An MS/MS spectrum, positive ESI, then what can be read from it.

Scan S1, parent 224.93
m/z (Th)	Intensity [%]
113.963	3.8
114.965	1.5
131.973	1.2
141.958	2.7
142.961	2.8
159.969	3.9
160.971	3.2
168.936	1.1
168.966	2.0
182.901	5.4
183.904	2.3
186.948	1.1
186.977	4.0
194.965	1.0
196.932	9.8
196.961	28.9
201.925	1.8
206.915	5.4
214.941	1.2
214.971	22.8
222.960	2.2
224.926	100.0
Likely inorganic or metal-containing ion. Estimated probability 0.80. It comes off at 0.6 min.

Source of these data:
Source given for the study: environmental samples
MS platform: Q Exactive
Extract: solid phase extraction (PPL), methanol
Method: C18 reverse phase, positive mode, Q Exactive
Setting: Amazon rain-forest soil
Material: soil dissolved organic matter
Project: Soil DOM
Keywords: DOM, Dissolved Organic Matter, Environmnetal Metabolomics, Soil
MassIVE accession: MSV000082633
